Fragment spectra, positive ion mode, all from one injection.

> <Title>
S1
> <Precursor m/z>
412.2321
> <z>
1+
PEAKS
	371.2181; 100
	145.1008; 24 C11H13+
	341.1737; 23 C21H25O4+ (H9NO3 lost)
	95.0853; 22 C7H11+
	359.1840; 21 C21H27O5+ (2 H2O + NH3 lost)
	173.1320; 20 C13H17+
	393.2780; 18
	297.2209; 18
	313.1792; 17 C20H25O3+ (CH9NO4 lost)
	159.1165; 15 C12H15+
	123.0800; 14 C8H11O+
	245.1532; 14 C16H21O2+ (C5H13NO5 lost)
	372.2214; 14
	109.1009; 13 C8H13+
	253.1944; 13 C19H25+ (C2H9NO7 lost)
	163.0362; 13
	231.1717; 13
	157.1009; 12 C12H13+
	323.1632; 12 C21H23O3+ (H11NO4 lost)
	187.1479; 11 C14H19+
	109.0645; 11 C7H9O+
	81.0697; 11 C6H9+
//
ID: Likely formula C21H30O7 ([M+NH4]+, ion C21H34NO7+). Elutes at 4.8 min.

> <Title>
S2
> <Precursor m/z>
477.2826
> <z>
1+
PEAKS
	459.2704; 100
	477.2859; 91 C27H41O7+ precursor
	85.0646; 90 C5H9O+
	113.0595; 76 C6H9O2+
	441.2585; 75
	281.1531; 67
	163.0386; 61 C9H7O3+
	423.2492; 59
	311.1999; 47 C21H27O2+ (C6H14O5 lost)
	71.0491; 32 C4H7O+
	299.1636; 32 C19H23O3+ (C8H18O4 lost)
	67.0542; 30 C5H7+
	405.2395; 30
	329.2105; 24 C21H29O3+ (C6H12O4 lost)
	95.0489; 23 C6H7O+
	95.0854; 21 C7H11+
	401.2309; 21 C24H33O5+ (C3H8O2 lost)
	111.0803; 21 C7H11O+
	446.1219; 21
	143.1063; 19 C8H15O2+
	81.0697; 19 C6H9+
	121.1010; 19
//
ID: The ion is C27H41O7+. Elutes at 4.8 min.

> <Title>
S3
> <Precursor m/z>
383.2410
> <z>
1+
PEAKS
	236.0911; 100
	324.1796; 99
	365.2311; 54 C21H33O5+ (H2O lost)
	201.1270; 40 C14H17O+ (C7H18O5 lost)
	243.1736; 31
	187.1478; 30 C14H19+ (C7H16O6 lost)
	69.0334; 30 C4H5O+
	329.2101; 30 C21H29O3+ (3 H2O lost)
	259.2049; 29 C18H27O+ (C3H8O5 lost)
	347.2204; 29 C21H31O4+ (2 H2O lost)
	107.0853; 22 C8H11+
	119.0852; 21 C9H11+
	133.1008; 19 C10H13+
	109.1009; 19 C8H13+
	287.1999; 19 C19H27O2+ (C2H8O4 lost)
	95.0853; 19 C7H11+
	203.1425; 19 C14H19O+ (C7H16O5 lost)
	185.1321; 18 C14H17+ (C7H18O6 lost)
	145.1008; 17 C11H13+
	285.1842; 16 C19H25O2+ (C2H10O4 lost)
	243.1358; 16
	301.2155; 16 C20H29O2+ (CH6O4 lost)
//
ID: Likely formula C21H34O6 ([M+H]+, ion C21H35O6+). This scan alone may not settle the call. Elutes at 4.8 min.

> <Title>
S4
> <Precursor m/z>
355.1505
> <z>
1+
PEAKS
	355.1504; 100 C19H24NaO5+ precursor
	201.0881; 46 C11H14NaO2+ (C8H10O3 lost)
	177.0518; 41 C8H10NaO3+ (C11H14O2 lost)
	202.0916; 3
	178.0550; 1
	328.0700; 1
	253.9986; 1
//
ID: Likely formula C19H24O5 ([M+Na]+, ion C19H24NaO5+). Elutes at 4.9 min.

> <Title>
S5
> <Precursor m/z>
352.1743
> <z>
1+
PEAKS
	286.1278; 100 C13H20NO6+ (C5H6 lost)
	352.1752; 53 C18H26NO6+ precursor
	240.1225; 48 C12H18NO4+ (C6H8O2 lost)
	242.1382; 29 C12H20NO4+ (C6H6O2 lost)
	284.1487; 13 C14H22NO5+ (C4H4O lost)
	69.0334; 13 C4H5O+
	287.1313; 8
	184.0601; 7 C8H10NO4+ (C10H16O2 lost)
	196.1328; 7 C11H18NO2+ (C7H8O4 lost)
	95.0853; 7 C7H11+
	81.0698; 6 C6H9+
	238.1434; 6 C13H20NO3+ (C5H6O3 lost)
	266.1381; 5 C14H20NO4+ (C4H6O2 lost)
	166.0495; 4 C8H8NO3+ (C10H18O3 lost)
	180.0651; 4 C9H10NO3+ (C9H16O3 lost)
	109.1010; 4 C8H13+
	67.0542; 4 C5H7+
	222.1115; 4
	121.1008; 4
	69.0698; 4
	107.0852; 3
	180.1011; 3
//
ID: Ion formula probably C18H26NO6+. Elutes at 4.9 min.

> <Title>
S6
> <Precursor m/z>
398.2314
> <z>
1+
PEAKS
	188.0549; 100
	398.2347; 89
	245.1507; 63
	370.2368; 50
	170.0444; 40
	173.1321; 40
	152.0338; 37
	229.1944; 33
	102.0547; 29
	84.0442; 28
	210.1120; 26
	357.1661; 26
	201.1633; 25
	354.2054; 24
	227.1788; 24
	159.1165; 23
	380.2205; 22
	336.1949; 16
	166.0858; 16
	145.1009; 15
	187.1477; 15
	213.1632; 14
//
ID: Losses from the precursor: H2O to 380.2205, CO to 370.2368. Small ions: 173.1321 C13H17+, 170.0444 C7H8NO4+, 159.1165 C12H15+, 145.1009 C11H13+, 102.0547 C4H8NO2+, 84.0442 C4H6NO+. Possible markers: 84.0442 (glutamate or glutamine fragment). Elutes at 4.9 min.

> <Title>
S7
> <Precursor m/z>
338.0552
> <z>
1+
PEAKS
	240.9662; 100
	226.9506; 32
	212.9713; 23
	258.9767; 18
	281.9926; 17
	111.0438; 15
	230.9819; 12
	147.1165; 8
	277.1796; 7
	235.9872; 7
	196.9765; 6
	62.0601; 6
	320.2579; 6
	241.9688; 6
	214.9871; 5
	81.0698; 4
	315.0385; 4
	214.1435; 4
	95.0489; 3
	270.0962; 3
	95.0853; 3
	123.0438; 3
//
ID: Likely inorganic or metal-containing ion. Elutes at 4.9 min.

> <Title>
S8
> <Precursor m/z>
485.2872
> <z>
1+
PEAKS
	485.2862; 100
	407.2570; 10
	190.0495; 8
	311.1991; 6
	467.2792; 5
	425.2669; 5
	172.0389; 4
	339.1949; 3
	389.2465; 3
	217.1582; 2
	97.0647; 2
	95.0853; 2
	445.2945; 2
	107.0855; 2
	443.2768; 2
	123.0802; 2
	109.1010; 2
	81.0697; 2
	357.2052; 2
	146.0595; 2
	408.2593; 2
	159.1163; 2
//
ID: Losses from the precursor: C2H2O to 443.2768, C2H4O2 to 425.2669. Small ions: 159.1163 C12H15+, 123.0802 C8H11O+, 109.1010 C8H13+, 107.0855 C8H11+, 97.0647 C6H9O+, 95.0853 C7H11+, 81.0697 C6H9+. Elutes at 4.9 min.

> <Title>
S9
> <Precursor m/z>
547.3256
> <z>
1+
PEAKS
	385.2726; 100 C25H37O3+ (C6H10O5 lost)
	367.2622; 38 C25H35O2+ (C6H12O6 lost)
	425.2674; 26 C27H37O4+ (C4H10O4 lost)
	95.0853; 20 C7H11+
	407.2567; 20
	81.0697; 16 C6H9+
	107.0853; 16 C8H11+
	85.0646; 14 C5H9O+
	135.1165; 14 C10H15+
	121.1009; 14
	109.1010; 13 C8H13+
	147.1166; 13 C11H15+
	386.2759; 12
	349.2517; 12 C25H33O+ (C6H14O7 lost)
	85.0282; 11 C4H5O2+
	123.0802; 10 C8H11O+
	119.0853; 10 C9H11+
	149.1322; 10 C11H17+
	201.1635; 10 C15H21+
	133.1009; 10 C10H13+
	231.1373; 9 C15H19O2+
	215.1789; 9 C16H23+
//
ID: Likely formula C31H46O8 ([M+H]+, ion C31H47O8+). This scan alone may not settle the call. Elutes at 4.9 min.

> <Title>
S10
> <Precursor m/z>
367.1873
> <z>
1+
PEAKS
	367.1866; 100 C21H28NaO4+ precursor
	227.1402; 16 C14H20NaO+ (C7H8O3 lost)
	163.0362; 12 C7H8NaO3+
	81.0697; 4 C6H9+
	109.1010; 3 C8H13+
	95.0853; 3 C7H11+
	107.0854; 3 C8H11+
	349.2412; 3
	330.2131; 3
	331.2248; 2
	119.0853; 2 C9H11+
	348.2222; 2
	121.1008; 2
	69.0699; 2 C5H9+
	93.0697; 2 C7H9+
	133.1010; 2 C10H13+
	145.1007; 2 C11H13+
	147.1168; 2 C11H15+
	275.2008; 2 C18H27O2+ (C3HNaO2 lost)
	67.0542; 2 C5H7+
	213.1267; 2 C15H17O+ (C6H11NaO3 lost)
	159.1164; 2 C12H15+
//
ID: Likely formula C21H28O4 ([M+Na]+, ion C21H28NaO4+). Elutes at 4.9 min.

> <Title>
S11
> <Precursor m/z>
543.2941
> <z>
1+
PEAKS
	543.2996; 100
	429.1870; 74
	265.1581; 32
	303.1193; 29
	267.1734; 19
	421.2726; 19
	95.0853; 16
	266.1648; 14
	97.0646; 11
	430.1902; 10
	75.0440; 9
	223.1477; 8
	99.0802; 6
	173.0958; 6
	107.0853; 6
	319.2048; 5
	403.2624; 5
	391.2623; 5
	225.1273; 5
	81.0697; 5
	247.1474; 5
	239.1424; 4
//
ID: Small ions: 107.0853 C8H11+, 99.0802 C6H11O+, 97.0646 C6H9O+, 95.0853 C7H11+, 81.0697 C6H9+, 75.0440 C3H7O2+. Elutes at 4.9 min.

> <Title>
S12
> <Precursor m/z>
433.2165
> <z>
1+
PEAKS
	433.2176; 100 C22H34NaO7+ precursor
	397.1971; 52
	415.2075; 47 C22H32NaO6+ (H2O lost)
	383.1816; 12
	401.1921; 12 C21H30NaO6+ (CH4O lost)
	58.0653; 8
	398.1991; 7
	416.2094; 7
	368.2211; 7
	161.1321; 6 C12H17+
	102.0548; 6
	126.0182; 6
	173.1320; 5 C13H17+
	100.0392; 5
	105.0696; 5 C8H9+
	388.2110; 4
	392.0652; 4
	109.0647; 4 C7H9O+
	365.1718; 4
	225.1631; 4 C17H21+
	120.0653; 4
	414.2299; 4
//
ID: Likely formula C22H34O7 ([M+Na]+, ion C22H34NaO7+). Elutes at 4.9 min.

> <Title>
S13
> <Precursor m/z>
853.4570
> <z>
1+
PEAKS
	438.2234; 100 C24H33NNaO5+
	394.1974; 16 C22H29NNaO4+
	439.2268; 14
	437.2142; 4
//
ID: Ion formula probably C48H66N2NaO10+. This ion alone may not settle the call. Elutes at 4.9 min.

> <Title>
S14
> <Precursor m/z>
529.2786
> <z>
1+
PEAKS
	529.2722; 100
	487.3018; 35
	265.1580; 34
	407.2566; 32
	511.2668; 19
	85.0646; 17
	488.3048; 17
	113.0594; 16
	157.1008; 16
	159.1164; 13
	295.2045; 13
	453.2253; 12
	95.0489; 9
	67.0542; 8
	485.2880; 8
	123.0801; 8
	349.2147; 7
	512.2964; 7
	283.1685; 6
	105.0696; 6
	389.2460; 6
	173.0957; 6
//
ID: Losses from the precursor: CO2 to 485.2880, C6H12O6 to 349.2147. Small ions: 159.1164 C12H15+, 157.1008 C12H13+, 123.0801 C8H11O+, 113.0594 C6H9O2+, 105.0696 C8H9+, 95.0489 C6H7O+, 85.0646 C5H9O+, 67.0542 C5H7+. Elutes at 5.0 min.

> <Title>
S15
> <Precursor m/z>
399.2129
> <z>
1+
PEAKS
	399.2127; 100 C22H32NaO5+ precursor
	245.1505; 71 C14H22NaO2+ (C8H10O3 lost)
	188.0549; 8
	246.1539; 7
	229.1943; 6 C17H25+ (C5H7NaO5 lost)
	152.0338; 6
	102.0547; 4
	173.1321; 4 C13H17+
	84.0442; 4
	170.0444; 3
	177.0517; 3 C8H10NaO3+
	193.0466; 2
	159.1164; 2
	199.1478; 2
	227.1788; 2
	229.1576; 2
	230.1980; 2
	201.1634; 2
	190.0857; 2
	68.9970; 2
	380.2216; 2
	105.0696; 1
//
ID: Likely formula C22H32O5 ([M+Na]+, ion C22H32NaO5+). Elutes at 5.0 min.

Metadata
Species: Alternaria
MS platform: Q Exactive
Preparation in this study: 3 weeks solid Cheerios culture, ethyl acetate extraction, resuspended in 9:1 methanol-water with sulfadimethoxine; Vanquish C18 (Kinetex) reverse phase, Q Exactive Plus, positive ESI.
Extract: ethyl acetate
Method: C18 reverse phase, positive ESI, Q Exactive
Material: fungal culture extract
Time: 3 weeks
Dataset: Chemical and Genetic Fungal Diversity
